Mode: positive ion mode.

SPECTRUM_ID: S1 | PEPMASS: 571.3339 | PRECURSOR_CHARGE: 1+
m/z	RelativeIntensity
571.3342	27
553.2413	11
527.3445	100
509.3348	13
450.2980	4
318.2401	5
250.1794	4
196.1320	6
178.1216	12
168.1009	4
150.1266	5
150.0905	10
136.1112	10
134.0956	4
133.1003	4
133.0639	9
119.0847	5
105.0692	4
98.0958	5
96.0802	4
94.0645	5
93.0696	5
C32H47N2O7+; most likely C32H46N2O7 as [M+H]+. No structure assigned. Confidence 0.89. Observed at 6.0 min.
Peak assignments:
  571.3342: C32H47N2O7+ precursor
  527.3445: C31H47N2O5+ (loss of CO2)
  509.3348: C31H45N2O4+ (loss of CH2O3)
  450.2980: C29H40NO3+
  318.2401: C20H32NO2+
  196.1320: C11H18NO2+
  178.1216: C11H16NO+
  168.1009: C9H14NO2+
  150.1266: C10H16N+
  150.0905: C9H12NO+
  136.1112: C9H14N+
  134.0956: C9H12N+
  133.0639: C9H9O+
  119.0847: C9H11+
  98.0958: C6H12N+
  94.0645: C6H8N+
  93.0696: C7H9+

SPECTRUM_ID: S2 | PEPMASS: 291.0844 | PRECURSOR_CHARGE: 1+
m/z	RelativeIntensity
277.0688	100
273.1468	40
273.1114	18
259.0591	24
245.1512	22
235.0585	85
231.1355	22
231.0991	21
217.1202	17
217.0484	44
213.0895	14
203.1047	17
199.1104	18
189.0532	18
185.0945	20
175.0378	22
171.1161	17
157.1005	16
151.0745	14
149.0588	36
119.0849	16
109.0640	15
C15H15O6+; most likely C15H14O6 as [M+H]+. No structure assigned. Confidence 0.82. Observed at 6.1 min.
Peak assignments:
  277.0688: C14H13O6+ (loss of CH2)
  259.0591: C14H11O5+ (loss of CH4O)
  235.0585: C12H11O5+ (loss of C3H4O)
  217.0484: C12H9O4+ (loss of C3H6O2)
  213.0895: C14H13O2+ (loss of CH2O4)
  203.1047: C13H15O2+ (loss of C2O4)
  189.0532: C11H9O3+
  185.0945: C13H13O+
  175.0378: C10H7O3+
  157.1005: C12H13+
  151.0745: C9H11O2+
  149.0588: C9H9O2+
  119.0849: C9H11+
  109.0640: C7H9O+

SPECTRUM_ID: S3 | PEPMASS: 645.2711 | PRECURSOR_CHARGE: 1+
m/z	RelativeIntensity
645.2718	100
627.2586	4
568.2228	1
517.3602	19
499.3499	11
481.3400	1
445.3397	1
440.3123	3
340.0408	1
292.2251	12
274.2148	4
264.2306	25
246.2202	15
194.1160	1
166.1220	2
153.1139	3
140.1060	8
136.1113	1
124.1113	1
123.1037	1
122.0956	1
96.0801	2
Small ions: 166.1220 C10H16NO+, 140.1060 C8H14NO+, 136.1113 C9H14N+, 122.0956 C8H12N+, 96.0801 C6H10N+. Observed at 6.2 min.

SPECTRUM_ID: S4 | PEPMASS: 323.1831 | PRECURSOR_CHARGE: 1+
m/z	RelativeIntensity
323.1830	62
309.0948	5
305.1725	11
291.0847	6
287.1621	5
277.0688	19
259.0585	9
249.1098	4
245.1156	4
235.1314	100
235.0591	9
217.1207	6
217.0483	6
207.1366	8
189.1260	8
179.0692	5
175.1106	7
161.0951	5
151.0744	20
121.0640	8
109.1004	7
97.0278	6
Tentative composition C18H27O5+. Confidence 0.82. Observed at 6.1 min.
Peak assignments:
  323.1830: C18H27O5+ precursor
  305.1725: C18H25O4+ (loss of H2O)
  287.1621: C18H23O3+ (loss of 2 H2O)
  235.1314: C14H19O3+ (loss of C4H8O2)
  217.1207: C14H17O2+
  207.1366: C13H19O2+
  189.1260: C13H17O+
  179.0692: C10H11O3+
  175.1106: C12H15O+
  161.0951: C11H13O+
  151.0744: C9H11O2+
  121.0640: C8H9O+
  109.1004: C8H13+
  97.0278: C5H5O2+

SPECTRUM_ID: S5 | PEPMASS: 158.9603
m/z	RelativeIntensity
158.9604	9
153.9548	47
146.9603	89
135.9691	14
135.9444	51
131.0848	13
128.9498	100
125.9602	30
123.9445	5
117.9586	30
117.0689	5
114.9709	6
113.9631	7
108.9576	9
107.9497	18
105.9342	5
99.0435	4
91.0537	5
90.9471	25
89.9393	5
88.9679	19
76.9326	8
Reads as inorganic or metal-containing ion. Confidence 0.80. Observed at 5.9 min.

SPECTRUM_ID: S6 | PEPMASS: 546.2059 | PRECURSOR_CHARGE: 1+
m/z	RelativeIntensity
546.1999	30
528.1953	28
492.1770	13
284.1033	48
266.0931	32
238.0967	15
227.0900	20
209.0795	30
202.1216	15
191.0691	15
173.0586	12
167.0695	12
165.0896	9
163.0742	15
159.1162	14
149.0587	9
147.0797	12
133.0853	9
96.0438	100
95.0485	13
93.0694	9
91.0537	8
Losses from the precursor: H2O to 528.1953. Small ions: 167.0695 C9H11O3+, 159.1162 C12H15+, 133.0853 C6H13O3+, 96.0438 C5H6NO+, 95.0485 C6H7O+, 93.0694 C7H9+, 91.0537 C7H7+. Ranked ion formulas (unconfirmed): C29H33NNaO8+, score 0.48; C24H37NO11P+, score 0.45. Observed at 6.0 min.

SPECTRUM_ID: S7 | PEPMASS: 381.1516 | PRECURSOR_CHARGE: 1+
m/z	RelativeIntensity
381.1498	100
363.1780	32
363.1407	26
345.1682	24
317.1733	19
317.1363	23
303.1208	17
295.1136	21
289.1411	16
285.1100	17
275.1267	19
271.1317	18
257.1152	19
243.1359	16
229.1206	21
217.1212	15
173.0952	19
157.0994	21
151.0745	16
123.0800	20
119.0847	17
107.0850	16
Tentative composition C19H25O8+. Confidence 0.84. Observed at 6.0 min.
Peak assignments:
  381.1498: C19H25O8+ precursor
  363.1407: C19H23O7+ (loss of H2O)
  317.1363: C18H21O5+ (loss of CH2O2 + H2O)
  303.1208: C17H19O5+ (loss of C2H6O3)
  289.1411: C17H21O4+ (loss of C2H4O4)
  285.1100: C17H17O4+ (loss of C2H8O4)
  275.1267: C16H19O4+
  271.1317: C17H19O3+
  257.1152: C16H17O3+
  243.1359: C16H19O2+
  229.1206: C15H17O2+
  217.1212: C14H17O2+
  173.0952: C12H13O+
  157.0994: C12H13+
  151.0745: C9H11O2+
  123.0800: C8H11O+
  119.0847: C9H11+
  107.0850: C8H11+

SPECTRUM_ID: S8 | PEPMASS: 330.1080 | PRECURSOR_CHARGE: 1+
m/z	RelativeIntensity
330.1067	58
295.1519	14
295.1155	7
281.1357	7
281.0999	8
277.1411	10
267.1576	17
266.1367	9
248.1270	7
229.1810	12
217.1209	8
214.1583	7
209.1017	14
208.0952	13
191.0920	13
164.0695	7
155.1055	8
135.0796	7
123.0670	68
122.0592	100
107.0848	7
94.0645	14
Small ions: 155.1055 C9H15O2+, 135.0796 C9H11O+, 122.0592 C7H8NO+, 107.0848 C8H11+, 94.0645 C6H8N+. Ranked ion formulas (unconfirmed): C14H21NO6P+, score 0.29. Observed at 6.1 min.

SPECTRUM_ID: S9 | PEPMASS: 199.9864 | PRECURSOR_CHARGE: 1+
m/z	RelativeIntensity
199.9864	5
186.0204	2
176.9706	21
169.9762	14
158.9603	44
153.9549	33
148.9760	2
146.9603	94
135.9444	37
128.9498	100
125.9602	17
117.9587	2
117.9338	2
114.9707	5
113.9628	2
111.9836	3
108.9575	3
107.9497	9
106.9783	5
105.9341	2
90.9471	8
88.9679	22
Reads as inorganic or metal-containing ion. Confidence 0.80. Observed at 6.1 min.

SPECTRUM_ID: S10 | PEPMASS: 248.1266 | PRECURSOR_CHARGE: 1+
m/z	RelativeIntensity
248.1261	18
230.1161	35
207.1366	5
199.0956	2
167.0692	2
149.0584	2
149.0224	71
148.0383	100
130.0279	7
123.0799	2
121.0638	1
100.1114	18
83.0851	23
[M+H]+ of C14H17NO3, probably 2-(cyclohexylcarbamoyl)benzoic acid, O=C(O)c1ccccc1C(=O)NC1CCCCC1. Class: Benzene and substituted derivatives. Confidence 0.76. Observed at 5.9 min.
Ranked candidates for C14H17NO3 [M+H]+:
  2-(cyclohexylcarbamoyl)benzoic acid, O=C(O)c1ccccc1C(=O)NC1CCCCC1 (76%)
  not listed (24%)
Peak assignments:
  248.1261: C14H18NO3+ precursor
  230.1161: C14H16NO2+ (loss of H2O)
  149.0224: C8H5O3+ (loss of C6H13N)
  148.0383: C8H6NO2+
  100.1114: C6H14N+
  83.0851: C6H11+

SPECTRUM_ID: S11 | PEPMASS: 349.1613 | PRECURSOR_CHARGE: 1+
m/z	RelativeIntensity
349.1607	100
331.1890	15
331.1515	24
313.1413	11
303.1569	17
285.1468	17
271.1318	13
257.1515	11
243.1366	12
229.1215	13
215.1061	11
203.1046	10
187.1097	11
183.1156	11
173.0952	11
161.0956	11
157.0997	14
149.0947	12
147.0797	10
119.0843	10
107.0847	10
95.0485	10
Tentative composition C19H25O6+. This scan alone may not settle the call. Confidence 0.64. Observed at 6.1 min.
Peak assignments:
  349.1607: C19H25O6+ precursor
  331.1515: C19H23O5+ (loss of H2O)
  313.1413: C19H21O4+ (loss of 2 H2O)
  303.1569: C18H23O4+ (loss of CH2O2)
  285.1468: C18H21O3+ (loss of CH2O2 + H2O)
  271.1318: C17H19O3+ (loss of C2H6O3)
  257.1515: C17H21O2+ (loss of C2H4O4)
  243.1366: C16H19O2+
  229.1215: C15H17O2+
  215.1061: C14H15O2+
  203.1046: C13H15O2+
  187.1097: C13H15O+
  183.1156: C14H15+
  173.0952: C12H13O+
  161.0956: C11H13O+
  157.0997: C12H13+
  149.0947: C10H13O+
  147.0797: C10H11O+
  119.0843: C9H11+
  107.0847: C8H11+
  95.0485: C6H7O+

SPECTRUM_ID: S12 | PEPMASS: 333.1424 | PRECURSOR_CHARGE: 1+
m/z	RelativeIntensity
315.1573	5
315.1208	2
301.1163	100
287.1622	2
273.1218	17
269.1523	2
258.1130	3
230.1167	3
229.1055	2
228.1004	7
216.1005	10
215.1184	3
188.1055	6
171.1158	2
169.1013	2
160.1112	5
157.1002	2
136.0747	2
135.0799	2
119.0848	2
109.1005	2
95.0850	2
C17H21N2O5+; most likely C17H20N2O5 as [M+H]+. No structure assigned. Confidence 0.84. Observed at 6.2 min.
Peak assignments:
  301.1163: C16H17N2O4+ (loss of CH4O)
  273.1218: C15H17N2O3+ (loss of C2H4O2)
  228.1004: C14H14NO2+
  216.1005: C13H14NO2+
  188.1055: C12H14NO+
  160.1112: C11H14N+

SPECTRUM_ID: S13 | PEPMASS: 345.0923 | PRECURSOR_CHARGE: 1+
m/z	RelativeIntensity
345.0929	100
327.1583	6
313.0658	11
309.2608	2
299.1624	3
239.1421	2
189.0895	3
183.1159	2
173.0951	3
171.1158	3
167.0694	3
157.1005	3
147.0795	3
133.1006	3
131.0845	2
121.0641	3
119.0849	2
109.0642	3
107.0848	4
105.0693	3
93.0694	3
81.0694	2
Tentative composition C16H18NaO7+. Confidence 0.83. Observed at 6.1 min.
Peak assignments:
  345.0929: C16H18NaO7+ precursor
  313.0658: C15H14NaO6+ (loss of CH4O)
  189.0895: C12H13O2+
  183.1159: C14H15+
  173.0951: C12H13O+
  171.1158: C13H15+
  167.0694: C9H11O3+
  157.1005: C12H13+
  147.0795: C10H11O+
  133.1006: C10H13+
  131.0845: C10H11+
  121.0641: C8H9O+
  119.0849: C9H11+
  109.0642: C7H9O+
  107.0848: C8H11+
  105.0693: C8H9+
  93.0694: C7H9+
  81.0694: C6H9+

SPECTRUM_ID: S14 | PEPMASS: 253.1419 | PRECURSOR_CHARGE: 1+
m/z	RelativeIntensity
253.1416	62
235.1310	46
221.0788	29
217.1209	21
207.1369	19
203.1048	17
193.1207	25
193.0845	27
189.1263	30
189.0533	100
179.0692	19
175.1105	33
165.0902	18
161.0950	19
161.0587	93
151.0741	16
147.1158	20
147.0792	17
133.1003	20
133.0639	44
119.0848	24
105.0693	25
C14H21O4+; most likely C14H20O4 as [M+H]+. No structure assigned. Confidence 0.86. Observed at 5.8 min.
Peak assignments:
  253.1416: C14H21O4+ precursor
  235.1310: C14H19O3+ (loss of H2O)
  217.1209: C14H17O2+ (loss of 2 H2O)
  207.1369: C13H19O2+ (loss of CH2O2)
  203.1048: C13H15O2+ (loss of CH6O2)
  193.1207: C12H17O2+ (loss of C2H4O2)
  193.0845: C11H13O3+ (loss of C3H8O)
  189.1263: C13H17O+ (loss of CH2O2 + H2O)
  179.0692: C10H11O3+ (loss of C4H10O)
  175.1105: C12H15O+ (loss of C2H6O3)
  165.0902: C10H13O2+ (loss of C4H8O2)
  161.0950: C11H13O+ (loss of C3H8O3)
  151.0741: C9H11O2+
  147.1158: C11H15+
  147.0792: C10H11O+
  133.1003: C10H13+
  133.0639: C9H9O+
  119.0848: C9H11+
  105.0693: C8H9+

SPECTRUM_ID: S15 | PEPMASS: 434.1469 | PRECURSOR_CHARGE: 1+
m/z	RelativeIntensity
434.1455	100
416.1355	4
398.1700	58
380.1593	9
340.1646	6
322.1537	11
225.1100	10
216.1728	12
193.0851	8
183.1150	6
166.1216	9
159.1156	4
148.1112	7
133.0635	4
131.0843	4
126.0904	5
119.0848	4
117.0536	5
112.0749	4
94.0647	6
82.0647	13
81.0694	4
Losses from the precursor: HCl to 398.1700. Small ions: 166.1216 C10H16NO+, 159.1156 C12H15+, 148.1112 C10H14N+, 133.0635 C9H9O+, 131.0843 C10H11+, 126.0904 C7H12NO+, 119.0848 C9H11+, 117.0536 C5H9O3+, 112.0749 C6H10NO+, 94.0647 C6H8N+, 82.0647 C5H8N+, 81.0694 C6H9+. Observed at 6.0 min.

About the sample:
Source given for the study: environmental samples
Acquired on: Q Exactive
Preparation in this study: Seawater DOM extracted by PPL solid-phase extraction; aerosol samples collected on filters; LC-MS/MS on Q Exactive; 10 uL injection for DOM.
Extract: PPL solid-phase extraction
Bloom: 3
Material: seawater dissolved organic matter
Setting: BEAST 2018 mesocosm experiment
Project: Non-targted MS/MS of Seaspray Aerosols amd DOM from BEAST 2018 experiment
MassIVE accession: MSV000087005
